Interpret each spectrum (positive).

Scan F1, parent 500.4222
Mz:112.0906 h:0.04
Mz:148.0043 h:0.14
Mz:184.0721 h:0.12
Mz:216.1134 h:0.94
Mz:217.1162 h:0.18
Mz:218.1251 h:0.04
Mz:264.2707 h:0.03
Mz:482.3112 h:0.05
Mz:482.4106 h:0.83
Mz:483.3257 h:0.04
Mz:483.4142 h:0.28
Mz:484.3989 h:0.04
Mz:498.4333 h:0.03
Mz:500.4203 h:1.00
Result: Losses from the precursor: H2O to 482.4106. Candidate ion formulas, none certain: C31H54N3O2+, score 0.19. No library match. Elutes at 7.4 min.

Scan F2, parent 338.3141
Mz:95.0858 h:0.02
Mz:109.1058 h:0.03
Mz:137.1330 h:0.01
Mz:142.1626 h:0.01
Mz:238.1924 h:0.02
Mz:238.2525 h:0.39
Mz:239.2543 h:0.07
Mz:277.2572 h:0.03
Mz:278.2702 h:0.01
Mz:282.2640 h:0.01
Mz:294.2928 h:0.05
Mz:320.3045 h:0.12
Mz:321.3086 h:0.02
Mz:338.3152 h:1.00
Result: Losses from the precursor: H2O to 320.3045. Candidate ion formulas, none certain: C20H40N3O+, score 0.74. Top candidate: [M+H]+ of C20H39N3O. Assuming C20H40N3O+: main product ions: 320.3045 C20H38N3+, 238.2525 C16H32N+, 238.1924 C13H24N3O+, 95.0858 C7H11+. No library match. Elutes at 5.7 min.

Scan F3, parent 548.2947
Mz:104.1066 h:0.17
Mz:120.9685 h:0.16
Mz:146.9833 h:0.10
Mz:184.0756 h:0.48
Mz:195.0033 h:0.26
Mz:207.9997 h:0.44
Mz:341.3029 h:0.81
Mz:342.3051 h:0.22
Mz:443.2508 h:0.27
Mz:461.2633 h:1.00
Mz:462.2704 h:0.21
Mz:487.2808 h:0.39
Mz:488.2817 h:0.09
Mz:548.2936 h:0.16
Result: Tentatively the lipid LPS 18:0 (C24H48NO9P, [M+Na]+). Estimated probability 0.58. Elutes at 6.5 min.
Peak assignments: 548.2936 = precursor | 487.2808 = C23H45NaO7P+ (loss of CH3NO2) | 341.3029 = C21H41O3+ | 195.0033 = C3H9NaO6P+ | 184.0756 = C12H10NO+ | 146.9833 = C4H4O4P+ | 120.9685 = C2H2O4P+ | 104.1066 = C5H14NO+

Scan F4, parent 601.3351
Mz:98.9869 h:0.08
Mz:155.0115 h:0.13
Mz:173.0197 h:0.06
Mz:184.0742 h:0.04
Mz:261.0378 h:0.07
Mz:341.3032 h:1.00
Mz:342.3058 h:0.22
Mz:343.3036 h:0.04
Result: Likely the lipid LPI 18:0 (C27H53O12P, [M+H]+). Estimated probability 0.77. Elutes at 6.6 min.
Peak assignments: 341.3032 = C21H41O3+ | 173.0197 = C3H10O6P+ | 155.0115 = C3H8O5P+

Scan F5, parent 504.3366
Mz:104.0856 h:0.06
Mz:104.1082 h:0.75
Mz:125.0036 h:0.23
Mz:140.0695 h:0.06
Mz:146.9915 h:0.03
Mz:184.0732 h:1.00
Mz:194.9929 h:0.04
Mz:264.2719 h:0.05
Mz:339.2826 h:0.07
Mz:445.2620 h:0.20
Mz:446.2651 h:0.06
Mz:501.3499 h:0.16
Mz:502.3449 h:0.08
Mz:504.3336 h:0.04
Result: Losses from the precursor: C3H9N to 445.2620. Fragments with one fitting formula: 104.1082 C5H14NO+. No formula scored well. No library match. Elutes at 6.2 min.

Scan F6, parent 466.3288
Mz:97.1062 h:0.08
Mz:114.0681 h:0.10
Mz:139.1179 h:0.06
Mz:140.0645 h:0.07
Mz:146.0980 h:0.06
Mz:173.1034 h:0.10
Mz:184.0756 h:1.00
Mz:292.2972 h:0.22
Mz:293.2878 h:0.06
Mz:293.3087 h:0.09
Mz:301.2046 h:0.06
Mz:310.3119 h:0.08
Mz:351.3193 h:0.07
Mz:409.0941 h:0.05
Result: Ion formula probably C23H49NO6P+. This scan alone may not settle the call. Elutes at 6.1 min.

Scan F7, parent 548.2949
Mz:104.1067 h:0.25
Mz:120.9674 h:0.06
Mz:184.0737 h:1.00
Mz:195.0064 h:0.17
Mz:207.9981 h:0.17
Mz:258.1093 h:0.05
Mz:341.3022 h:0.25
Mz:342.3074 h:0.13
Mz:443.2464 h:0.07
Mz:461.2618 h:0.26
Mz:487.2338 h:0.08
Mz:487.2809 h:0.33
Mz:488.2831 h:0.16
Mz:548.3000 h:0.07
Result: Ion formula probably C24H48NNaO9P+. Estimated probability 0.58. Elutes at 6.5 min.
Peak assignments: 548.3000 = precursor | 487.2809 = C23H45NaO7P+ (loss of CH3NO2) | 207.9981 = C3H8NNaO6P+ | 120.9674 = C2H2O4P+ | 104.1067 = C5H14NO+

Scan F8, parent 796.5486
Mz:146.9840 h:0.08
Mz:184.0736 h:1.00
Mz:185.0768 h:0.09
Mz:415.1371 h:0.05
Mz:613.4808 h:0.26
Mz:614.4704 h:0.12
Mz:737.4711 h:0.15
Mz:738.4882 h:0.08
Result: Ion formula probably C44H79NO9P+. This scan alone may not settle the call. Estimated probability 0.60. Elutes at 8.2 min.
Peak assignments: 737.4711 = C41H70O9P+ (loss of C3H9N) | 614.4704 = C38H65NO3P+ | 184.0736 = C5H15NO4P+ | 146.9840 = C4H4O4P+

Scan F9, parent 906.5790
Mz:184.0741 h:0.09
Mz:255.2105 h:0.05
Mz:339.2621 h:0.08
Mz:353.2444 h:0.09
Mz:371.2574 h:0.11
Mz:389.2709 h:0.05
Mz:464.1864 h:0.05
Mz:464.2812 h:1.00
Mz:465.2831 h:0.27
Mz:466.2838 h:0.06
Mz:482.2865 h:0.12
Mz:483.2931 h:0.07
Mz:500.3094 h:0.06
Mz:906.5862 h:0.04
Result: Ion formula probably C50H84NO11S+. This scan alone may not settle the call. Estimated probability 0.63. Elutes at 6.5 min.
Chance of each structure for C50H83NO11S [M+H]+: CC(CCC(=O)OC1CCC2(C)C(C1)CC(O)C1C2CC(O)C2(C)C(C(C)CCC(=O)NCCS(=O)(=O)O)CCC12)C1CCC2C3C(O)CC4CC(O)CCC4(C)C3CC(O)C12C (0.35) | CC(CCC(=O)NCCS(=O)(=O)OC1CCC2(C)C(C1)CC(O)C1C2CC(O)C2(C)C(C(C)CCC(=O)O)CCC12)C1CCC2C3C(O)CC4CC(O)CCC4(C)C3CC(O)C12C (0.07) | other (0.58)
Peak assignments: 906.5862 = precursor | 500.3094 = C22H46NO11+ | 371.2574 = C24H35O3+ | 255.2105 = C19H27+

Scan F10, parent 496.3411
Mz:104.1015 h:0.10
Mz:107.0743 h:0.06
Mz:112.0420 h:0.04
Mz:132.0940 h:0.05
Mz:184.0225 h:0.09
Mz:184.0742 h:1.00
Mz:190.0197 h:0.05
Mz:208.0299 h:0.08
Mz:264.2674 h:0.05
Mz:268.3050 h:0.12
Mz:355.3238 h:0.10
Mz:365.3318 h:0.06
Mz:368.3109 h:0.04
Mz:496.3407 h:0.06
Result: The ion is C24H51NO7P+. This scan alone may not settle the call. Estimated probability 0.95. Elutes at 6.6 min.
Peak assignments: 496.3407 = precursor | 264.2674 = C18H34N+ | 184.0742 = C5H15NO4P+

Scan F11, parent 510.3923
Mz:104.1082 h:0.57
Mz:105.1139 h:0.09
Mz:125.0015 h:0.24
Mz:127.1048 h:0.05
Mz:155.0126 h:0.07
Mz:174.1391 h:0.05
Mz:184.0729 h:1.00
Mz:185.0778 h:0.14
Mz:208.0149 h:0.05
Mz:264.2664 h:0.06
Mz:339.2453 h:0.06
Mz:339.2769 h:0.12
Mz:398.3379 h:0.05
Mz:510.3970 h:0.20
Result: Likely the lipid LPC O-18:0 (C26H56NO6P, [M+H]+). Estimated probability 0.73. Elutes at 6.7 min.
Peak assignments: 510.3970 = precursor | 184.0729 = C5H15NO4P+ | 104.1082 = C5H14NO+

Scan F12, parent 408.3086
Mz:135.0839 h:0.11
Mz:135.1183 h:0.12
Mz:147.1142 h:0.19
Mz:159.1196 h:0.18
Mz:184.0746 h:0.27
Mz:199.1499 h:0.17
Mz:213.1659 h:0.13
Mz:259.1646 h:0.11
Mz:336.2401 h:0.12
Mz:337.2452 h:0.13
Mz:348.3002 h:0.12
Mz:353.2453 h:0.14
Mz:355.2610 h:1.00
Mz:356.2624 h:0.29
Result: Ion formula probably C24H42NO4+. Elutes at 5.5 min.

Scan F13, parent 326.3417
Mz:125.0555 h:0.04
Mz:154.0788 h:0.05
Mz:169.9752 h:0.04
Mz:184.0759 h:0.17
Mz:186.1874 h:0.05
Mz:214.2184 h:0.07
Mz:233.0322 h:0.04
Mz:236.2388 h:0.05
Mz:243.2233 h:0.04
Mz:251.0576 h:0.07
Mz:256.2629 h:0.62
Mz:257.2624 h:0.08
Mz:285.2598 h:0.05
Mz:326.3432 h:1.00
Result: Likely amylamine-C16:0, CCCCCCCCCCCCCCCC(=O)NCCCCC or a close isomer (C21H43NO, [M+H]+). Estimated probability 0.73. Elutes at 8.0 min.
Chance of each structure for C21H43NO [M+H]+: N-octyltridecanamide, CCCCCCCCCCCCC(=O)NCCCCCCCC (0.08) | amylamine-C16:0, CCCCCCCCCCCCCCCC(=O)NCCCCC (0.04) | other (0.88)
Peak assignments: 326.3432 = precursor | 256.2629 = C16H34NO+ (loss of C5H10)

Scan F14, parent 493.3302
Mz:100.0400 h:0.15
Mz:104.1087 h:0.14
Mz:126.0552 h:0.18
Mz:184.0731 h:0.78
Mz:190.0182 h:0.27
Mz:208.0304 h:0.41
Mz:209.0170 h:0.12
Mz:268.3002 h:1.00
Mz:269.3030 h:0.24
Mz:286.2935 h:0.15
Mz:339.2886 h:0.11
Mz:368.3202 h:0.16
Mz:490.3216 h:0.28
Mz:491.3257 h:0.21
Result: Fragments with one fitting formula: 100.0400 C4H6NO2+. Candidate ion formulas, none certain: C24H49N2O6S+, score 0.15. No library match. Elutes at 6.6 min.

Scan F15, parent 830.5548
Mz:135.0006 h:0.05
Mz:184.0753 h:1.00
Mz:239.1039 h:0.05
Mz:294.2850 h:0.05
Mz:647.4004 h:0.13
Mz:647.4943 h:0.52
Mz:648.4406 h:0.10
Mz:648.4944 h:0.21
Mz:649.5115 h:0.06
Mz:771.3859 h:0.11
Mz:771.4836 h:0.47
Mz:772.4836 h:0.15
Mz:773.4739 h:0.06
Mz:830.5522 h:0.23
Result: Ion formula probably C42H82NNaO11P+. Estimated probability 0.81. Elutes at 6.8 min.
Peak assignments: 830.5522 = precursor | 771.4836 = C39H73NaO11P+ (loss of C3H9N) | 184.0753 = C12H10NO+

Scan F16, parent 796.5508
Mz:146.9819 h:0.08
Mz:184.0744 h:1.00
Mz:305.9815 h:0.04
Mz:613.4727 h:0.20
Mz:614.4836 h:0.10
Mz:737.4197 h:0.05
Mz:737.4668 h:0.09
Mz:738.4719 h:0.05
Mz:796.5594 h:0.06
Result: Ion formula probably C42H80NNaO9P+. Estimated probability 0.64. Elutes at 8.2 min.
Peak assignments: 738.4719 = C38H70NNaO9P+ (loss of C4H10) | 146.9819 = C2H5NaO4P+

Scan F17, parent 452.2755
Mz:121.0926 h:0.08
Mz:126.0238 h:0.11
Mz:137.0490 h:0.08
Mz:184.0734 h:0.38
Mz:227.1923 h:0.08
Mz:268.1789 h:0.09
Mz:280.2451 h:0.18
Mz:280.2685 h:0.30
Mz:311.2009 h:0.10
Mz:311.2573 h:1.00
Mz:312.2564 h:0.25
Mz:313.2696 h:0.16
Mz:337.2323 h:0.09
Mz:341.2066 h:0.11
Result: Ion formula probably C21H43NO7P+. Likely class: Glycerophospholipids. Estimated probability 0.87. Elutes at 5.8 min.
Peak assignments: 341.2066 = C15H34O6P+ | 311.2573 = C19H35O3+ | 184.0734 = C5H15NO4P+

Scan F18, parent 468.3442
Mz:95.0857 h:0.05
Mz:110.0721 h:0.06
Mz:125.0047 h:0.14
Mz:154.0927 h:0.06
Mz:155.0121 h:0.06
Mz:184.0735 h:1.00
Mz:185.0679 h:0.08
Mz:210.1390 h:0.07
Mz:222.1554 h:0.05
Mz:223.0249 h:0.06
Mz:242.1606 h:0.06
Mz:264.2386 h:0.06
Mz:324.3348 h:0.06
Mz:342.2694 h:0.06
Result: Ion formula probably C23H51NO6P+. Estimated probability 0.85. Elutes at 6.5 min.
Peak assignments: 184.0735 = C5H15NO4P+ | 95.0857 = C7H11+

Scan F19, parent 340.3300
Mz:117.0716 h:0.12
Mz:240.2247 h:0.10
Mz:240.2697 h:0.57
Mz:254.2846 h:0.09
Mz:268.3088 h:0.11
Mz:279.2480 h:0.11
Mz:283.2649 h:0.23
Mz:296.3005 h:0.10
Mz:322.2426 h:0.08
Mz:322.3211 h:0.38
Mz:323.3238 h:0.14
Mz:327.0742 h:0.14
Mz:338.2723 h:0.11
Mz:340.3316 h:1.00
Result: Ion formula probably C20H42N3O+. This scan alone may not settle the call. Elutes at 6.1 min.

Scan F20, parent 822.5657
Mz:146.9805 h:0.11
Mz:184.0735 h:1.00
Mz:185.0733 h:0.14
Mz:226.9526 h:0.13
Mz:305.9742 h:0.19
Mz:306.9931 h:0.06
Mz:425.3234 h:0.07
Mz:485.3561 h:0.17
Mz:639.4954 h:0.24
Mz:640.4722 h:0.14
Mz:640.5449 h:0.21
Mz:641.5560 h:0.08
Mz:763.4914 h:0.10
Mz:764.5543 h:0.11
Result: Ion C46H81NO9P+, likely [M+H]+ of C46H80NO9P; structure open. Estimated probability 0.76. Elutes at 8.4 min.
Peak assignments: 764.5543 = C44H79NO7P+ (loss of C2H2O2) | 763.4914 = C43H72O9P+ (loss of C3H9N) | 184.0735 = C5H15NO4P+ | 146.9805 = C3HNO6+•

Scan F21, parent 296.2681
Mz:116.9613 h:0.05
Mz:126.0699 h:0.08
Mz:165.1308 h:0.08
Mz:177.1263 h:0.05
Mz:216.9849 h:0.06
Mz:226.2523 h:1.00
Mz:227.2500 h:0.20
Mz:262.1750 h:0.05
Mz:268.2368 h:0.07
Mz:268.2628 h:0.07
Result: Candidate ion formulas, none certain: C17H34N3O+, score 0.58. Top candidate: [M+H]+ of C17H33N3O. Assuming C17H34N3O+: assigned ions: 268.2368 C15H30N3O+, 227.2500 C14H31N2+, 226.2523 C15H32N+. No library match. Elutes at 5.6 min.

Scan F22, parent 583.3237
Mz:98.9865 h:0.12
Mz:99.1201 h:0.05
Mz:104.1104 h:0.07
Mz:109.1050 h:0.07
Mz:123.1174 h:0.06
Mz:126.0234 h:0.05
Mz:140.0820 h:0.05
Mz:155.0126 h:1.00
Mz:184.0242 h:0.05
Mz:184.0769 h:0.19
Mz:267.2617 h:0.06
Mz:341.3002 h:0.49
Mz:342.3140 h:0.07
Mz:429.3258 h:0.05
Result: Likely the lipid LPI 18:0 (C27H53O12P, [M+H-H2O]+). This scan alone may not settle the call. Estimated probability 0.78. Elutes at 6.7 min.
Peak assignments: 123.1174 = C9H15+

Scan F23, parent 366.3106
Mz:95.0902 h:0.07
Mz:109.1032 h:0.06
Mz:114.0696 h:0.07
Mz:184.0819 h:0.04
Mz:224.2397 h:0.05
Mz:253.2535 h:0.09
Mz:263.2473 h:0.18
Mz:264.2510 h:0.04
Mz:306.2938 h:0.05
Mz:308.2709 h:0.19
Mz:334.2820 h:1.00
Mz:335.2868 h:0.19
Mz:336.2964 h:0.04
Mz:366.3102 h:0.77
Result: Ion formula probably C21H40N3O2+. This scan alone may not settle the call. Elutes at 5.8 min.

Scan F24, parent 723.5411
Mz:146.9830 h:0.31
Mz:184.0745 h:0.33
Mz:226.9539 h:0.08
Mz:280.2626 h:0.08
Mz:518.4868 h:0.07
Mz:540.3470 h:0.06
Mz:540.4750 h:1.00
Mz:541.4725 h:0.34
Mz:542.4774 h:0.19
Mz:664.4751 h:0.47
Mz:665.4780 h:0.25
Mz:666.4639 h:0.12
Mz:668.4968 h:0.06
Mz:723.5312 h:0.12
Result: Ion C39H77N2NaO6P+, likely [M+Na]+ of C39H77N2O6P; structure open. Likely class: Sphingolipids. This scan alone may not settle the call. Estimated probability 0.85. Elutes at 8.2 min.

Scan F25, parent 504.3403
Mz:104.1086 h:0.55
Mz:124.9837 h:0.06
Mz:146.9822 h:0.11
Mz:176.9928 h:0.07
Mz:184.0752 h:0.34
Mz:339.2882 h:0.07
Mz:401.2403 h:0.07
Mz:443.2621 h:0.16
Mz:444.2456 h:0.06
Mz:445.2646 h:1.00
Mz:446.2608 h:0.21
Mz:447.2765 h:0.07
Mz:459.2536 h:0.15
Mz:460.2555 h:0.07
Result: The ion is C24H52NNaO6P+. This scan alone may not settle the call. Elutes at 6.1 min.

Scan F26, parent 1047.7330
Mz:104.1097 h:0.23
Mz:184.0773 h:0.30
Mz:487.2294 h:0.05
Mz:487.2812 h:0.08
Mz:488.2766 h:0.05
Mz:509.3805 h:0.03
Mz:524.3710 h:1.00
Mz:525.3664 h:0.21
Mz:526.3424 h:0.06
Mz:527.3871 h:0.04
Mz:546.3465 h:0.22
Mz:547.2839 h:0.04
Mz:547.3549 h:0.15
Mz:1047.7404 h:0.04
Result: The ion is C52H109N2O14P2+. Some main peaks are unassigned, so the spectrum may be mixed. Elutes at 6.4 min.

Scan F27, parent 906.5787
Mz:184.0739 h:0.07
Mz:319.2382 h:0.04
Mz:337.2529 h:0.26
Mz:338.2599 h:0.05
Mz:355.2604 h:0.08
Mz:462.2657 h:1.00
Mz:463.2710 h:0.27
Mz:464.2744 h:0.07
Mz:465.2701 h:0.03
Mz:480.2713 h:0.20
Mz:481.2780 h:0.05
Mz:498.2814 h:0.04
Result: [M+H]+ of C50H83NO11S; best candidate, uncertain: CC(CCC(=O)OC1CCC2(C)C(C1)CC(O)C1C2CC(O)C2(C)C(C(C)CCC(=O)NCCS(=O)(=O)O)CCC12)C1CCC2C3C(O)CC4CC(O)CCC4(C)C3CC(O)C12C. Likely class: Steroids and steroid derivatives. Estimated probability 0.67. Elutes at 6.8 min.
Chance of each structure for C50H83NO11S [M+H]+: CC(CCC(=O)OC1CCC2(C)C(C1)CC(O)C1C2CC(O)C2(C)C(C(C)CCC(=O)NCCS(=O)(=O)O)CCC12)C1CCC2C3C(O)CC4CC(O)CCC4(C)C3CC(O)C12C (0.67) | CC(CCC(=O)NCCS(=O)(=O)OC1CCC2(C)C(C1)CC(O)C1C2CC(O)C2(C)C(C(C)CCC(=O)O)CCC12)C1CCC2C3C(O)CC4CC(O)CCC4(C)C3CC(O)C12C (0.12) | other (0.21)
Peak assignments: 337.2529 = C24H33O+

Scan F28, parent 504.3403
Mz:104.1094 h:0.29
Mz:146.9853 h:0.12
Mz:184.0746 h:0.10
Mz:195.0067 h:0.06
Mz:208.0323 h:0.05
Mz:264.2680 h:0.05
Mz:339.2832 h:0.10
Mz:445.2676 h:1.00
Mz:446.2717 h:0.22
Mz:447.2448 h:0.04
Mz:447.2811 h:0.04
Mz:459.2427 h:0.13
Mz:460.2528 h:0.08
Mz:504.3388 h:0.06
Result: Ion C24H52NNaO6P+, likely [M+Na]+ of C24H52NO6P; structure open. Likely class: Glycerophospholipids. Estimated probability 0.81. Elutes at 6.1 min.
Peak assignments: 504.3388 = precursor | 445.2676 = C21H43NaO6P+ (loss of C3H9N) | 146.9853 = C4H4O4P+

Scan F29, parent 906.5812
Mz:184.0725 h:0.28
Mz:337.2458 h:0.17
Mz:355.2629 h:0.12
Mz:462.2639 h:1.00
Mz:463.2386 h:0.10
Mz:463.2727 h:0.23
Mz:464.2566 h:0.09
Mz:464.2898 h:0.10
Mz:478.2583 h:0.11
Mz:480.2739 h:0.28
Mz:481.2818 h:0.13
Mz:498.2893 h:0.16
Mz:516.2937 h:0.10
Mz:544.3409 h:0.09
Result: Ion formula probably C50H85NO11P+. Estimated probability 0.56. Elutes at 6.1 min.
Peak assignments: 544.3409 = C28H51NO7P+ | 481.2818 = C26H41O8+ | 184.0725 = C5H15NO4P+

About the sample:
Source given for the study: animalia
Acquired on: maXis
Preparation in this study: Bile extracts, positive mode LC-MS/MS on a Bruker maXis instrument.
Sample: material: bile; method: positive mode LC-MS/MS, maXis
Dataset: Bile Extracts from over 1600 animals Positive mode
Tags: Bile Acids, Animals, Bile Salts
